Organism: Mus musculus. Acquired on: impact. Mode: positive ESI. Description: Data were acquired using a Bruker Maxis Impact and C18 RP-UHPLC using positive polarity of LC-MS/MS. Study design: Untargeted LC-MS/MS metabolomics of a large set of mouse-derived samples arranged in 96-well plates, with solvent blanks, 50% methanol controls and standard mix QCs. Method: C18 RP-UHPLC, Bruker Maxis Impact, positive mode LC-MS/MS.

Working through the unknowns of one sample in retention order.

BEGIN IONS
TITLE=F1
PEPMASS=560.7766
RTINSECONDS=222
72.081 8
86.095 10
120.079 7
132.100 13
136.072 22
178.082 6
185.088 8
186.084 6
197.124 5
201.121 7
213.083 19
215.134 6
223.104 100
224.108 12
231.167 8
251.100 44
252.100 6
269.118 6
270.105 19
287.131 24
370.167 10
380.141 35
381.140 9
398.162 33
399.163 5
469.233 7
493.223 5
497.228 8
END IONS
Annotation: Small ions: 86.095 C5H12N+, 72.081 C4H10N+.

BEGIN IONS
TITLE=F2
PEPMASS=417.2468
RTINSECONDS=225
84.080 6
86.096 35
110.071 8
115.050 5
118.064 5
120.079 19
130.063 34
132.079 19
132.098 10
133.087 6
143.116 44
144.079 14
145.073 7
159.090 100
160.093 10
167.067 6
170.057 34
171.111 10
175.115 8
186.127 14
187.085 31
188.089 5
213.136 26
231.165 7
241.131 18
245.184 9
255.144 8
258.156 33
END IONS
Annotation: Small ions: 115.050 C4H7N2O2+, 110.071 C5H8N3+, 86.096 C5H12N+, 84.080 C5H10N+.

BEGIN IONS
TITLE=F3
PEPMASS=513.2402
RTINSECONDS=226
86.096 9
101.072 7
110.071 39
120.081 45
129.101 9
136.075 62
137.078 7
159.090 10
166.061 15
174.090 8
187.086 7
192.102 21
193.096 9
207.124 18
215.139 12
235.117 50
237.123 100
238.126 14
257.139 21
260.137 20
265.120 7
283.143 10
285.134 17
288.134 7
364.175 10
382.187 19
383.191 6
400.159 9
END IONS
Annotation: Small ions: 136.075 C8H10NO+, 110.071 C5H8N3+, 86.096 C5H12N+.

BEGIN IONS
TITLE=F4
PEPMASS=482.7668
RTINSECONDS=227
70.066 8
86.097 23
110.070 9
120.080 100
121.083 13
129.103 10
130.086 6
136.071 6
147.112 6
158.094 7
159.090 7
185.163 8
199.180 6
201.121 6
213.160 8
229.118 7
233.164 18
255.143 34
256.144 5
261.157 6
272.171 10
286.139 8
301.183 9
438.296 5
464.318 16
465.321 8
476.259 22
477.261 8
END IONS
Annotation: Small ions: 147.112 C6H15N2O2+, 130.086 C6H12NO2+, 110.070 C5H8N3+.

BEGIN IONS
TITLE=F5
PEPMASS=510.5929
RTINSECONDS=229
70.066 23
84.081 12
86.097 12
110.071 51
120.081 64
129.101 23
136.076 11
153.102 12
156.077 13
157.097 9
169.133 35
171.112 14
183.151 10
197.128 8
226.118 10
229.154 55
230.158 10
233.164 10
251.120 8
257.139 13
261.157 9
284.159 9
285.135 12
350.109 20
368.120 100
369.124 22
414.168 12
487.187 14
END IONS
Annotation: Small ions: 157.097 C7H13N2O2+, 153.102 C8H13N2O+, 136.076 C8H10NO+, 110.071 C5H8N3+, 84.081 C5H10N+.

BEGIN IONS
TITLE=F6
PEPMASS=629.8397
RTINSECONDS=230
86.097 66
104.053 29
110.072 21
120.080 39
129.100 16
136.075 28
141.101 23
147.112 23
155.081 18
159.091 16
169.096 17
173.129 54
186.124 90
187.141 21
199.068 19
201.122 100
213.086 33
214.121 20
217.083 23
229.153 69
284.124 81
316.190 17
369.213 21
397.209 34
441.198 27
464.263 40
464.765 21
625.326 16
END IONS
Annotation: Small ions: 159.091 C10H11N2+, 147.112 C6H15N2O2+, 86.097 C5H12N+.

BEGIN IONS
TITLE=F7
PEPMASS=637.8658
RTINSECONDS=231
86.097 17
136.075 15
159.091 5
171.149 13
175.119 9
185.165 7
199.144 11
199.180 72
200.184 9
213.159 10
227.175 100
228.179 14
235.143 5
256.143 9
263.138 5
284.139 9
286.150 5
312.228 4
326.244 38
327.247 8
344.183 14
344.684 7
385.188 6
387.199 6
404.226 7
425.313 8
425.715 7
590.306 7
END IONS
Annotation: Small ions: 171.149 C9H19N2O+, 159.091 C10H11N2+, 136.075 C8H10NO+, 86.097 C5H12N+.

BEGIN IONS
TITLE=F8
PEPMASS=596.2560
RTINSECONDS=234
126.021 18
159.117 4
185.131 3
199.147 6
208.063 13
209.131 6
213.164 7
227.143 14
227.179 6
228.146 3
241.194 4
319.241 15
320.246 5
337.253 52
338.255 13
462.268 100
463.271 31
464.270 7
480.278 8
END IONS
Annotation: [M+H]+ of C26H45NO10S2; a weak lead is 3-Sulfocholyltaurine, CC(CCC(=O)NCCS(=O)(=O)O)C1CCC2C3C(O)CC4CC(OS(=O)(=O)O)CCC4(C)C3CC(O)C12C or something close to it.
Fragment ions: 337.253: C24H33O+ | 319.241: C24H31+ | 227.179: C17H23+ | 227.143: C16H19O+ | 213.164: C16H21+ | 209.131: C16H17+ | 208.063: C7H14NO4S+ | 199.147: C15H19+ | 159.117: C12H15+ | 126.021: C2H8NO3S+
Candidates for C26H45NO10S2 [M+H]+, with the chance of each: 3-Sulfocholyltaurine, CC(CCC(=O)NCCS(=O)(=O)O)C1CCC2C3C(O)CC4CC(OS(=O)(=O)O)CCC4(C)C3CC(O)C12C: 0.40 | CC(CCC(=O)NCCS(=O)(=O)O)C1CCC2C3C(OS(=O)(=O)O)CC4CC(O)CCC4(C)C3CC(O)C12C: 0.13 | CC(CCC(=O)NCCS(=O)(=O)O)C1CCC2C3C(OS(=O)(=O)O)C(O)C4CC(O)CCC4(C)C3CCC12C: 0.06 | other: 0.41

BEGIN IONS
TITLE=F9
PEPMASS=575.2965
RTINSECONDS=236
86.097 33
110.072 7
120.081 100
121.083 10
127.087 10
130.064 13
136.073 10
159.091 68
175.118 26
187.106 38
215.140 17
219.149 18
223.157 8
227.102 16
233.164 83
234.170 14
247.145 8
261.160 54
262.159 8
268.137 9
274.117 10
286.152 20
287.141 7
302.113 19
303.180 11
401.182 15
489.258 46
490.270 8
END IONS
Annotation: Small ions: 159.091 C10H11N2+, 127.087 C6H11N2O+, 86.097 C5H12N+.

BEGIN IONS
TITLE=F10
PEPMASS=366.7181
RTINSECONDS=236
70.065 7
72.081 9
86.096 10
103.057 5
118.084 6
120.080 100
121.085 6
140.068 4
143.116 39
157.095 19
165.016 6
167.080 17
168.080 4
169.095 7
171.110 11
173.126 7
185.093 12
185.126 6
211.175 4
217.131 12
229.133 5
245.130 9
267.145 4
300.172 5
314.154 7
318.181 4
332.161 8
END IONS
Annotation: Small ions: 86.096 C5H12N+, 72.081 C4H10N+, 70.065 C4H8N+.

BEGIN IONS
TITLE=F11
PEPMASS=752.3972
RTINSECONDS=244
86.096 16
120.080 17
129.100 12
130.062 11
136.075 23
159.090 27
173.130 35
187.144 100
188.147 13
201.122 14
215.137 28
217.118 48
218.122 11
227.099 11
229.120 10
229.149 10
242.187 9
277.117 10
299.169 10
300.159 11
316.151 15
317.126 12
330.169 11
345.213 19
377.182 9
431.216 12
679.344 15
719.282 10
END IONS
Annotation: Small ions: 136.075 C8H10NO+, 86.096 C5H12N+.

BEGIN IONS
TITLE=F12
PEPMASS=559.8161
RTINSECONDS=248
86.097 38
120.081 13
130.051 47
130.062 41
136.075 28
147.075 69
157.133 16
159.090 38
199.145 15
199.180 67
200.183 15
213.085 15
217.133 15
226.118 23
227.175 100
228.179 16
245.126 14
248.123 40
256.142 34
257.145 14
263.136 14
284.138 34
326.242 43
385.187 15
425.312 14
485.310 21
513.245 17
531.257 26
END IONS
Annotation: Small ions: 157.133 C8H17N2O+.

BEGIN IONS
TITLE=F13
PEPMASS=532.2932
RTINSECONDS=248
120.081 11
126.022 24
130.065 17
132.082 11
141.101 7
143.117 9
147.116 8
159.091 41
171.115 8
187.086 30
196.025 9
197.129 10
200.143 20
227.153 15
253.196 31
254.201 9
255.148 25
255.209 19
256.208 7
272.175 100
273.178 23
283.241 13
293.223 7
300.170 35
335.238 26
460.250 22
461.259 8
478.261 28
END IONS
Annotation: The ion is C26H46NO8S+. This scan alone may not settle the call.

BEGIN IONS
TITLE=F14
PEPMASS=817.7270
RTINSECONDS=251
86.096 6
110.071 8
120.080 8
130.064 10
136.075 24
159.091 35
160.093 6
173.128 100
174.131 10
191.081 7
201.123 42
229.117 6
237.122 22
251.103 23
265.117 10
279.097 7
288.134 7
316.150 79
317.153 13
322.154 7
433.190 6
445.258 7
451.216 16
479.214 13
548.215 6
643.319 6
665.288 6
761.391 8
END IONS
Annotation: Small ions: 159.091 C10H11N2+, 130.064 C9H8N+, 110.071 C5H8N3+, 86.096 C5H12N+.

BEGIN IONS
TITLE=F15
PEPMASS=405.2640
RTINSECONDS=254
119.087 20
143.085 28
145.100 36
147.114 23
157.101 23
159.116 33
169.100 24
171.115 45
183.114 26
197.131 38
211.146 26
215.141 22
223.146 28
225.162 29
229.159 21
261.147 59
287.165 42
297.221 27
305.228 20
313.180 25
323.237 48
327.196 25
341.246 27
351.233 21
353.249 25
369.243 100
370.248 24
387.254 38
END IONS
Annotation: The ion is C24H37O5+.

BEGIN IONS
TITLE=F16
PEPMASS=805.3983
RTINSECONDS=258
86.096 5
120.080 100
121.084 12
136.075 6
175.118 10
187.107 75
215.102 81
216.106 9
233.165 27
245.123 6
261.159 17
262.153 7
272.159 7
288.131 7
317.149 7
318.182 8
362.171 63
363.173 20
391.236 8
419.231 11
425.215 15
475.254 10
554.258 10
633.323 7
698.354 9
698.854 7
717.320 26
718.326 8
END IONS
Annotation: Small ions: 86.096 C5H12N+.

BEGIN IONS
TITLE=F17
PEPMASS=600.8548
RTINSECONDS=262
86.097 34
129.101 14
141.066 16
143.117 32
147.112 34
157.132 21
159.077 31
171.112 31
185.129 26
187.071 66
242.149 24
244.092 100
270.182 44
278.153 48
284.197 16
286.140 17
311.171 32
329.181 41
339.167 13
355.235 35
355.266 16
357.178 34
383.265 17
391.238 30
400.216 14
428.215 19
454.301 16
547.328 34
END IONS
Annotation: Small ions: 147.112 C6H15N2O2+, 141.066 C6H9N2O2+, 86.097 C5H12N+.

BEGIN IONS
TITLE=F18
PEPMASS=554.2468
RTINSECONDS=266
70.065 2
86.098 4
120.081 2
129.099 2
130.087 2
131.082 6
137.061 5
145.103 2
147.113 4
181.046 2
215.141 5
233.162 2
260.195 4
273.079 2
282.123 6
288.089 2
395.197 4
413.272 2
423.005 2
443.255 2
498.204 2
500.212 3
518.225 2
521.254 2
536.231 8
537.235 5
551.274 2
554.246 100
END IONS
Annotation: Neutral losses: 2 H2O to 518.225, 3 H2O to 500.212. Small ions: 147.113 C6H15N2O2+, 70.065 C4H8N+.

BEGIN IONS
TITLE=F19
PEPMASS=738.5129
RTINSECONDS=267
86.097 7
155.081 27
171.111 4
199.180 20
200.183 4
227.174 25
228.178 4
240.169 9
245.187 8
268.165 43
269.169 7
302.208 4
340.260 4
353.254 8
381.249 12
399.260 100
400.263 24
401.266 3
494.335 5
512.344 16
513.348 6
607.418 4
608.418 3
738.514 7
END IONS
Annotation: Ion C37H68N7O8+, likely [M+H]+ of C37H67N7O8; structure open. Class: Carboxylic acids and derivatives.
Fragment ions: 738.514: precursor | 512.344: C25H46N5O6+ | 381.249: C19H33N4O4+ | 353.254: C18H33N4O3+ | 268.165: C13H22N3O3+ | 240.169: C12H22N3O2+ | 227.174: C12H23N2O2+ | 199.180: C11H23N2O+ | 155.081: C7H11N2O2+ | 86.097: C5H12N+
